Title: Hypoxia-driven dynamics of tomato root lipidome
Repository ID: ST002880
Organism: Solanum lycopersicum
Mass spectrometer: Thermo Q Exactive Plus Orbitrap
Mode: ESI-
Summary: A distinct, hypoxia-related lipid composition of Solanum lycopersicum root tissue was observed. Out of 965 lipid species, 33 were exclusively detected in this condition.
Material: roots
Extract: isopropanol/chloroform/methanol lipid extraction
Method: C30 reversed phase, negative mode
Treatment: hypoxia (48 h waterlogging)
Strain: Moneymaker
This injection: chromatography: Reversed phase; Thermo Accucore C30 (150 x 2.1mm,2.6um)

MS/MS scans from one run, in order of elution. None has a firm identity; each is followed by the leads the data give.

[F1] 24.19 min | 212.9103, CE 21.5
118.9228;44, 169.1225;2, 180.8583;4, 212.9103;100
Reads as inorganic or metal-containing ion. A better scan would help confirm this. Estimated probability 0.78.

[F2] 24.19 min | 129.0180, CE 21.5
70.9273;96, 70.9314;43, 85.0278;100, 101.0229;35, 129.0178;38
Reads as inorganic or metal-containing ion. Estimated probability 0.80. The spectrum may be mixed.

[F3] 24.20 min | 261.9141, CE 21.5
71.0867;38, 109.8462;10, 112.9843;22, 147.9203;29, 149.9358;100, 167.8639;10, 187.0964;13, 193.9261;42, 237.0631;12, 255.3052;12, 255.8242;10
Reads as inorganic or metal-containing ion. Estimated probability 0.80.

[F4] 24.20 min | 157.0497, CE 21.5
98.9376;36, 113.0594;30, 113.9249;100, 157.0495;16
Reads as inorganic or metal-containing ion. Estimated probability 0.80. The spectrum may be mixed.

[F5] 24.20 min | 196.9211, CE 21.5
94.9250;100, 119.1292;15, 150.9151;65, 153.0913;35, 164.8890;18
Reads as inorganic or metal-containing ion. Estimated probability 0.80.

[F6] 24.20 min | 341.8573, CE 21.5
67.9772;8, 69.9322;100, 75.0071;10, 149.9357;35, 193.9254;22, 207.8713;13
Reads as inorganic or metal-containing ion. A better scan would help confirm this. Estimated probability 0.78.

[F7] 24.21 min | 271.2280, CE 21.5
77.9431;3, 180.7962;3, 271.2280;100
Ion formula probably C16H31O3-. A better scan would help confirm this.

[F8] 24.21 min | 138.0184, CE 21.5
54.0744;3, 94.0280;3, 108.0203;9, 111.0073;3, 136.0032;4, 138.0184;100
Reads as inorganic or metal-containing ion. A better scan would help confirm this. Estimated probability 0.78.
